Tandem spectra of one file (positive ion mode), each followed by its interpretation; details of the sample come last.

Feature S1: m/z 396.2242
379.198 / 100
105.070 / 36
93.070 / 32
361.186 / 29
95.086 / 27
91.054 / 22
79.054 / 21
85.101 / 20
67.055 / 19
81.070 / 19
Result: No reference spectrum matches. Ranked ion formulas (unconfirmed): C17H34NO9+ (score 0.67, explains 91%); C18H38NO4S2+ (score 0.23, explains 100%); C21H34NO4S+ (score 0.10, explains 100%). If right, neutral C17H30O9, [M+NH4]+. Under C17H34NO9+: fragment formulas: 379.198 C17H31O9+, 361.186 C17H29O8+, 105.070 C8H9+, 95.086 C7H11+, 93.070 C7H9+, 91.054 C7H7+, 85.101 C6H13+, 81.070 C6H9+, 79.054 C6H7+, 67.055 C5H7+. Precursor loses NH3 to 379.198, H2O + NH3 to 361.186. RT = 389 s

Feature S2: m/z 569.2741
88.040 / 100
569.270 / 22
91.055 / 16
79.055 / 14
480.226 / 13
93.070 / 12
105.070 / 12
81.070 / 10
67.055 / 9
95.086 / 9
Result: Likely formula C28H44N2O6S2 ([M+H]+, ion C28H45N2O6S2+). RT = 368 s.
Fragment ions: 67.055 C5H7+; 79.055 C6H7+; 81.070 C6H9+; 88.040 C3H6NO2+; 91.055 C7H7+; 93.070 C7H9+; 95.086 C7H11+; 105.070 C8H9+; 480.226 C25H38NO4S2+ (loss of C3H7NO2); 569.270 C28H45N2O6S2+ precursor

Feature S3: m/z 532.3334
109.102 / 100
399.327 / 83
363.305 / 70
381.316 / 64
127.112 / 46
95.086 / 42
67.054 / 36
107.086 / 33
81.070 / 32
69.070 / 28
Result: Best ion formula, uncertain: C27H50NO7S+. RT = 393 s.
Fragment ions: 67.054 C5H7+; 69.070 C5H9+; 81.070 C6H9+; 95.086 C7H11+; 107.086 C8H11+; 109.102 C8H13+; 127.112 C8H15O+; 399.327 C24H47O2S+ (loss of C3H3NO5)

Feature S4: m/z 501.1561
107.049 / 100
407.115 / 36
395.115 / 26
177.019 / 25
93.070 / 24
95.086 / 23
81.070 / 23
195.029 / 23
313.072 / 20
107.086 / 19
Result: Likely formula C29H24O8 ([M+H]+, ion C29H25O8+). RT = 373 s.
Ranked candidates for C29H24O8 [M+H]+: gericudranin D, O=C1c2c(O)c(Cc3ccc(O)cc3)c(O)c(Cc3ccc(O)cc3)c2OC(c2ccc(O)cc2)C1O 0.12; something else 0.88
Fragment ions: 81.070 C6H9+; 93.070 C7H9+; 95.086 C7H11+; 107.049 C7H7O+; 107.086 C8H11+; 177.019 C9H5O4+; 195.029 C9H7O5+; 313.072 C17H13O6+ (loss of C12H12O2); 395.115 C22H19O7+ (loss of C7H6O); 407.115 C23H19O7+ (loss of C6H6O)

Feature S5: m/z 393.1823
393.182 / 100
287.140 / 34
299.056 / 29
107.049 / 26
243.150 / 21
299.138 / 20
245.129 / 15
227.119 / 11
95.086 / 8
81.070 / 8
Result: Best ion formula, uncertain: C23H25N2O4+. This scan alone may not settle the call. RT = 369 s.
Fragment ions: 81.070 C6H9+; 95.086 C7H11+; 107.049 C7H7O+; 227.119 C14H15N2O+ (loss of C9H10O3); 243.150 C15H19N2O+ (loss of C8H6O3); 245.129 C14H17N2O2+ (loss of C9H8O2); 287.140 C16H19N2O3+ (loss of C7H6O); 299.138 C17H19N2O3+ (loss of C6H6O); 393.182 C23H25N2O4+ precursor

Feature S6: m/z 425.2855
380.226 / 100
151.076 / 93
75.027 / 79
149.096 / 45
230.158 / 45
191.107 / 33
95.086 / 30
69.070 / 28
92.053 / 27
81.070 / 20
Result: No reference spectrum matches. Ranked ion formulas (unconfirmed): C23H41N2O3S+ (score 0.17, explains 100%). Precursor loses C2H7N to 380.226. Small ions: 95.086 C7H11+, 81.070 C6H9+, 69.070 C5H9+. RT = 394 s

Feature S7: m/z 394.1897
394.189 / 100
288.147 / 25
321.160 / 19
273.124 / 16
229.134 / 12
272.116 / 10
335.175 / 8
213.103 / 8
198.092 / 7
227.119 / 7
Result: Reads as metal adduct ion. RT = 367 s

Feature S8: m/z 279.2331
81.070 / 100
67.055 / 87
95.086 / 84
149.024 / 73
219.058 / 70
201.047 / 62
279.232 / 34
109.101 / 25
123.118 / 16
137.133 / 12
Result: Ion formula C18H31O2+; adduct and structure open. This scan alone may not settle the call. RT = 379 s.
Fragment ions: 67.055 C5H7+; 81.070 C6H9+ (loss of C12H22O2); 95.086 C7H11+ (loss of C11H20O2); 109.101 C8H13+ (loss of C10H18O2); 123.118 C9H15+ (loss of C9H16O2); 137.133 C10H17+ (loss of C8H14O2); 279.232 C18H31O2+ precursor

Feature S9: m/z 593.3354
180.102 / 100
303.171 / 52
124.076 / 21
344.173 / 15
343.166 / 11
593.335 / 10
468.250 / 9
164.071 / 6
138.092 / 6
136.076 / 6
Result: [M+H]+ of C33H44N4O6, probably Urobilinogen, CCC1=C(C)C(Cc2[nH]c(Cc3[nH]c(CC4NC(=O)C(C)=C4CC)c(C)c3CCC(=O)O)c(CCC(=O)O)c2C)NC1=O. RT = 369 s.
Ranked candidates for C33H44N4O6 [M+H]+: Urobilinogen, CCC1=C(C)C(Cc2[nH]c(Cc3[nH]c(CC4NC(=O)C(C)=C4CC)c(C)c3CCC(=O)O)c(CCC(=O)O)c2C)NC1=O 0.71; CCC1=C(C)C(Cc2[nH]c(Cc3[nH]c(CC4NC(=O)C(CC)=C4C)c(C)c3CCC(=O)O)c(CCC(=O)O)c2C)NC1=O 0.06; something else 0.23
Fragment ions: 124.076 C7H10NO+; 136.076 C8H10NO+; 138.092 C8H12NO+; 164.071 C9H10NO2+; 180.102 C10H14NO2+; 303.171 C17H23N2O3+; 343.166 C19H23N2O4+; 593.335 C33H45N4O6+ precursor

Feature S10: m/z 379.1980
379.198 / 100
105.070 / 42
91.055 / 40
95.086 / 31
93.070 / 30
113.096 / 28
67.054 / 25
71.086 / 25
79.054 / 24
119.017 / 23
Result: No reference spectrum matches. Ranked ion formulas (unconfirmed): C17H31O9+ (score 0.76, explains 95%); C21H31O4S+ (score 0.16, explains 100%). If right, neutral C17H30O9, [M+H]+. Under C17H31O9+: fragment formulas: 113.096 C7H13O+, 105.070 C8H9+, 95.086 C7H11+, 93.070 C7H9+, 91.055 C7H7+, 79.054 C6H7+, 71.086 C5H11+, 67.054 C5H7+. RT = 389 s

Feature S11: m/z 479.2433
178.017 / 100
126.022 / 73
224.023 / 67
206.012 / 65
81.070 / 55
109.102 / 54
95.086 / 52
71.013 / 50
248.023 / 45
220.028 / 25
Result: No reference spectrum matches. Ranked ion formulas (unconfirmed): C22H40O9P+ (score 0.16, explains 96%). Small ions: 109.102 C8H13+, 95.086 C7H11+, 81.070 C6H9+, 71.013 C3H3O2+. RT = 363 s

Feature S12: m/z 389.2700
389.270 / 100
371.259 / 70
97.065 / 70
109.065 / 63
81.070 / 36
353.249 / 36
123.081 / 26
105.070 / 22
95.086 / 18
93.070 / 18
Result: Tentatively 12beta-Hydroxy-3-oxochol-4-en-24-oic Acid, CC(CCC(=O)O)C1CCC2C3CCC4=CC(=O)CCC4(C)C3CC(O)C12C or a related isomer (C24H36O4, [M+H]+). RT = 386 s.
Ranked candidates for C24H36O4 [M+H]+: 12beta-Hydroxy-3-oxochol-4-en-24-oic Acid, CC(CCC(=O)O)C1CCC2C3CCC4=CC(=O)CCC4(C)C3CC(O)C12C 0.34; 7alpha-hydroxy-3-oxochol-4-en-24-oate, CC(CCC(=O)O)C1CCC2C3C(O)CC4=CC(=O)CCC4(C)C3CCC12C 0.09; CC(CCC(=O)O)C1CCC2C3CCC4=CC(=O)CCC4(C)C3(O)CCC12C 0.06; 6beta-Hydroxy-3-oxochol-4-en-24-oic Acid, CC(CCC(=O)O)C1CCC2C3CC(O)C4=CC(=O)CCC4(C)C3CCC12C 0.06; something else 0.45
Fragment ions: 81.070 C6H9+; 93.070 C7H9+; 95.086 C7H11+; 97.065 C6H9O+; 105.070 C8H9+; 109.065 C7H9O+; 123.081 C8H11O+; 353.249 C24H33O2+ (loss of 2 H2O); 371.259 C24H35O3+ (loss of H2O); 389.270 C24H37O4+ precursor

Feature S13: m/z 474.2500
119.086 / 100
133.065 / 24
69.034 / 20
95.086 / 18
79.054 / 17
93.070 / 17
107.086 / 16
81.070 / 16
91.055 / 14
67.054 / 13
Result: Best ion formula, uncertain: C26H36NO7+. This scan alone may not settle the call. RT = 375 s.
Fragment ions: 67.054 C5H7+; 69.034 C4H5O+; 79.054 C6H7+; 81.070 C6H9+; 91.055 C7H7+; 93.070 C7H9+; 95.086 C7H11+; 107.086 C8H11+; 119.086 C9H11+; 133.065 C9H9O+

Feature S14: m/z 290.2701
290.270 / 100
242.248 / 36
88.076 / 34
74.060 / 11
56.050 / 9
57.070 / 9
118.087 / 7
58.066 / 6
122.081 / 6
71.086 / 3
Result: Likely formula C16H35NO3 ([M+H]+, ion C16H36NO3+). RT = 364 s.
Ranked candidates for C16H35NO3 [M+H]+: N,N-bis(2-hydroxyethyl)dodecan-1-amine oxide, CCCCCCCCCCCC[N+]([O-])(CCO)CCO 0.49; something else 0.51
Fragment ions: 56.050 C3H6N+; 57.070 C4H9+; 58.066 C3H8N+; 71.086 C5H11+; 74.060 C3H8NO+; 88.076 C4H10NO+; 118.087 C5H12NO2+ (loss of C11H24O); 122.081 C4H12NO3+ (loss of C12H24); 242.248 C15H32NO+ (loss of CH4O2); 290.270 C16H36NO3+ precursor

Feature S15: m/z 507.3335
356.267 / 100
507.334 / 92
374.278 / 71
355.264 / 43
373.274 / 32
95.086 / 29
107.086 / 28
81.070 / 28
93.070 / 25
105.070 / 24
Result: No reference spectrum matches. No confident formula. Small ions: 107.086 C8H11+, 105.070 C8H9+, 93.070 C7H9+, 81.070 C6H9+. RT = 377 s

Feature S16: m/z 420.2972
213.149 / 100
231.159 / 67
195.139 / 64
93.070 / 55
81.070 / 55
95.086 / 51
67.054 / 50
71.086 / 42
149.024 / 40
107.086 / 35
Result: Best ion formula, uncertain: C21H42NO7+. RT = 361 s.
Fragment ions: 67.054 C5H7+; 71.086 C5H11+; 81.070 C6H9+; 93.070 C7H9+; 95.086 C7H11+; 107.086 C8H11+; 149.024 C8H5O3+; 195.139 C12H19O2+; 213.149 C12H21O3+; 231.159 C12H23O4+ (loss of C9H19NO3)

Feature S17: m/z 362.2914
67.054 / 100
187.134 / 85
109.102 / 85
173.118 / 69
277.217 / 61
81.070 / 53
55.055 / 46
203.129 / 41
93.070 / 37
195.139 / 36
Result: Likely formula C19H36O5 ([M+NH4]+, ion C19H40NO5+). RT = 387 s.
Fragment ions: 55.055 C4H7+; 67.054 C5H7+; 81.070 C6H9+; 93.070 C7H9+; 109.102 C8H13+; 173.118 C9H17O3+ (loss of C10H23NO2); 187.134 C10H19O3+ (loss of C9H21NO2); 195.139 C12H19O2+ (loss of C7H21NO3); 203.129 C10H19O4+ (loss of C9H21NO); 277.217 C18H29O2+ (loss of CH11NO3)

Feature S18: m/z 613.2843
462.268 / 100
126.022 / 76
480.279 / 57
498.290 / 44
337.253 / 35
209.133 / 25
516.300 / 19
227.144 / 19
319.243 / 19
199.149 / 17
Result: Tentatively 3-Sulfocholyltaurine, CC(CCC(=O)NCCS(=O)(=O)O)C1CCC2C3C(O)CC4CC(OS(=O)(=O)O)CCC4(C)C3CC(O)C12C or a related isomer (C26H45NO10S2, [M+NH4]+). RT = 363 s.
Ranked candidates for C26H45NO10S2 [M+NH4]+: 3-Sulfocholyltaurine, CC(CCC(=O)NCCS(=O)(=O)O)C1CCC2C3C(O)CC4CC(OS(=O)(=O)O)CCC4(C)C3CC(O)C12C 0.26; CC(CCC(=O)NCCS(=O)(=O)O)C1CCC2C3C(OS(=O)(=O)O)CC4CC(O)CCC4(C)C3CC(O)C12C 0.16; something else 0.58
Fragment ions: 126.022 C2H8NO3S+; 199.149 C15H19+; 227.144 C16H19O+; 498.290 C23H48NO6S2+ (loss of C3HNO4); 516.300 C26H46NO7S+ (loss of H3NO3S)

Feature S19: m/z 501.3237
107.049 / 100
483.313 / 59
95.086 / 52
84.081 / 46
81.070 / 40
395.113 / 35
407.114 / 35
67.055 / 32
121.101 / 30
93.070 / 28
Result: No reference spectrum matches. No confident formula. Precursor loses H2O to 483.313. Small ions: 95.086 C7H11+, 93.070 C7H9+, 84.081 C5H10N+, 81.070 C6H9+, 67.055 C5H7+. Often a marker: 84.081 (lysine or pipecolate immonium); isomers are possible. RT = 369 s

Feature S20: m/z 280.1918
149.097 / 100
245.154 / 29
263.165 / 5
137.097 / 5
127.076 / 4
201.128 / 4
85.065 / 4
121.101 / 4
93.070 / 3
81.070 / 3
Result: Best ion formula, uncertain: C16H26NO3+. The call may need more than this one scan. RT = 373 s.
Fragment ions: 85.065 C5H9O+ (loss of C11H17NO2); 127.076 C7H11O2+ (loss of C9H15NO); 137.097 C9H13O+ (loss of C7H13NO2); 149.097 C10H13O+ (loss of C6H13NO2); 201.128 C14H17O+ (loss of C2H9NO2); 245.154 C16H21O2+ (loss of H2O + NH3); 263.165 C16H23O3+ (loss of NH3)

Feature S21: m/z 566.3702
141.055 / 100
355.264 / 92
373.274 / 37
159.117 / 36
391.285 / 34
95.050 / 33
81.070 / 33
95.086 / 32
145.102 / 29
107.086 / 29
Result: Likely formula C31H48O8 ([M+NH4]+, ion C31H52NO8+). RT = 366 s.
Fragment ions: 81.070 C6H9+; 95.050 C6H7O+; 95.086 C7H11+; 107.086 C8H11+; 141.055 C7H9O3+; 145.102 C11H13+; 159.117 C12H15+; 355.264 C24H35O2+; 373.274 C24H37O3+ (loss of C7H15NO5); 391.285 C24H39O4+ (loss of C7H13NO4)

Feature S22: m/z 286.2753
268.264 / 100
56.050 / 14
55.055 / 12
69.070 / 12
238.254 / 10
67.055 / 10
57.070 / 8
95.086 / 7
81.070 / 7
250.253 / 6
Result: Likely formula C17H35NO2 ([M+H]+, ion C17H36NO2+). RT = 389 s.
Fragment ions: 55.055 C4H7+; 56.050 C3H6N+; 57.070 C4H9+; 67.055 C5H7+; 69.070 C5H9+; 81.070 C6H9+; 95.086 C7H11+ (loss of C10H25NO2); 238.254 C16H32N+ (loss of CH4O2); 250.253 C17H32N+ (loss of 2 H2O); 268.264 C17H34NO+ (loss of H2O)

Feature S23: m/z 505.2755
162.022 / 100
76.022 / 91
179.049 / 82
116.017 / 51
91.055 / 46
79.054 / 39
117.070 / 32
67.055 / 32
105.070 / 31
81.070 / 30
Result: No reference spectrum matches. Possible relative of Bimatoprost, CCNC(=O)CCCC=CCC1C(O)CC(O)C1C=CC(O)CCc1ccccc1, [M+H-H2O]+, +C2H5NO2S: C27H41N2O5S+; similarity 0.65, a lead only. No confident formula. Small ions: 117.070 C9H9+, 105.070 C8H9+, 91.055 C7H7+, 81.070 C6H9+, 79.054 C6H7+, 67.055 C5H7+. Often a marker: 91.055 (benzyl or tropylium); isomers are possible. RT = 389 s

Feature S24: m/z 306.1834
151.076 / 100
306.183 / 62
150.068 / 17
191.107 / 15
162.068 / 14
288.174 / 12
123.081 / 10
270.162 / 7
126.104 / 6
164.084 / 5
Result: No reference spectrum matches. Ranked ion formulas (unconfirmed): C16H24N3O3+ (score 0.67, explains 100%). If right, neutral C16H23N3O3, [M+H]+. Under C16H24N3O3+: fragments: 288.174 C16H22N3O2+, 270.162 C16H20N3O+, 191.107 C12H15O2+, 151.076 C9H11O2+, 123.081 C8H11O+. Precursor loses H2O to 288.174. RT = 385 s

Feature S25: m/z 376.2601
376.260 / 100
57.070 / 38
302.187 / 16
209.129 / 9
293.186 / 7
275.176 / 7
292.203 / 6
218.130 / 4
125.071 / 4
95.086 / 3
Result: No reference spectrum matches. Ranked ion formulas (unconfirmed): C21H34N3O3+ (score 0.82, explains 97%). If right, neutral C21H33N3O3, [M+H]+. Under C21H34N3O3+: main product ions: 302.187 C17H24N3O2+, 293.186 C16H25N2O3+, 292.203 C16H26N3O2+, 275.176 C16H23N2O2+, 218.130 C12H16N3O+, 209.129 C11H17N2O2+, 125.071 C6H9N2O+, 95.086 C7H11+, 57.070 C4H9+. RT = 393 s

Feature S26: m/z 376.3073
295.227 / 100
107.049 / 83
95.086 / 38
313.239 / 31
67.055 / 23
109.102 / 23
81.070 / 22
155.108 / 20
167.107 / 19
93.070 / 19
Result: Likely formula C20H38O5 ([M+NH4]+, ion C20H42NO5+). This scan alone may not settle the call. RT = 369 s.
Fragment ions: 67.055 C5H7+; 81.070 C6H9+; 93.070 C7H9+; 95.086 C7H11+; 107.049 C7H7O+; 109.102 C8H13+; 155.108 C9H15O2+; 167.107 C10H15O2+; 295.227 C18H31O3+ (loss of C2H11NO2); 313.239 C18H33O4+ (loss of C2H9NO)

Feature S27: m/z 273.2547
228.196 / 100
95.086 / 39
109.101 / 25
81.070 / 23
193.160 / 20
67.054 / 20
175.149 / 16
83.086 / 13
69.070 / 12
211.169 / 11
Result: Best ion formula, uncertain: C15H33N2O2+. This scan alone may not settle the call. RT = 362 s.
Fragment ions: 67.054 C5H7+; 69.070 C5H9+; 81.070 C6H9+ (loss of C9H24N2O2); 83.086 C6H11+ (loss of C9H22N2O2); 95.086 C7H11+ (loss of C8H22N2O2); 109.101 C8H13+ (loss of C7H20N2O2); 228.196 C13H26NO2+ (loss of C2H7N)

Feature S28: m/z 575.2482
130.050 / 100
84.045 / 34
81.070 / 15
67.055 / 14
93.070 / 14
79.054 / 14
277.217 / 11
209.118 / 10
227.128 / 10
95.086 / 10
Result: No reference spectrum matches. No confident formula. Small ions: 130.050 C5H8NO3+, 93.070 C7H9+, 84.045 C4H6NO+, 81.070 C6H9+, 79.054 C6H7+, 67.055 C5H7+. Often a marker: 84.045 (glutamate or glutamine fragment); isomers are possible. RT = 379 s

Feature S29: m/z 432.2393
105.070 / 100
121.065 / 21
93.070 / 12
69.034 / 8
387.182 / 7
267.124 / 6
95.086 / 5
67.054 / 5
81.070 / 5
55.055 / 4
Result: Likely formula C24H30O6 ([M+NH4]+, ion C24H34NO6+). This scan alone may not settle the call. RT = 379 s.
Ranked candidates for C24H30O6 [M+NH4]+: Dimethyldibenzylidene sorbitol, Cc1ccc(C2OC3COC(c4ccc(C)c(C)c4)OC3C(C(O)CO)O2)cc1C 0.08; Cc1ccc(C2OC3COC(c4ccc(C(C)C)cc4)OC3C(C(O)CO)O2)cc1 (in silico) 0.06; Cc1ccc(C2OC3COC(c4ccc(C)cc4C)OC3C(C(O)CO)O2)c(C)c1 0.04; CCc1ccc(C2OC3COC(c4ccc(CC)cc4)OC3C(C(O)CO)O2)cc1 0.03; something else 0.79
Fragment ions: 67.054 C5H7+; 69.034 C4H5O+; 81.070 C6H9+; 93.070 C7H9+; 95.086 C7H11+; 105.070 C8H9+; 121.065 C8H9O+; 267.124 C14H19O5+ (loss of C10H15NO); 387.182 C22H27O6+ (loss of C2H7N)

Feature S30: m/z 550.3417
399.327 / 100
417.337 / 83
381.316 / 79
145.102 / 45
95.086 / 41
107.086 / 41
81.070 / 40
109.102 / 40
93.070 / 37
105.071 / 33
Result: Likely 5b-Cyprinol sulfate, CC(CCCC(CO)COS(=O)(=O)O)C1CCC2C3C(O)CC4CC(O)CCC4(C)C3CC(O)C12C or a close isomer (C27H48O8S, [M+NH4]+). Likely class: Steroids and steroid derivatives. RT = 360 s.
Ranked candidates for C27H48O8S [M+NH4]+: 5b-Cyprinol sulfate, CC(CCCC(CO)COS(=O)(=O)O)C1CCC2C3C(O)CC4CC(O)CCC4(C)C3CC(O)C12C 0.36; CC(CCCC(C)(O)COS(=O)(=O)O)C1CCC2C3C(O)CC4CC(O)CCC4(C)C3CC(O)C12C 0.08; CC(COS(=O)(=O)O)C(O)CCC(C)C1CCC2C3C(O)CC4CC(O)CCC4(C)C3CC(O)C12C 0.04; something else 0.52
Fragment ions: 81.070 C6H9+; 93.070 C7H9+; 95.086 C7H11+; 105.071 C8H9+; 107.086 C8H11+; 109.102 C8H13+; 145.102 C11H13+; 381.316 C24H45OS+ (loss of C3H7NO7); 399.327 C24H47O2S+ (loss of C3H5NO6); 417.337 C24H49O3S+ (loss of C3H3NO5)

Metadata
Organism or sample type: Mus musculus
MS platform: Q Exactive
Study: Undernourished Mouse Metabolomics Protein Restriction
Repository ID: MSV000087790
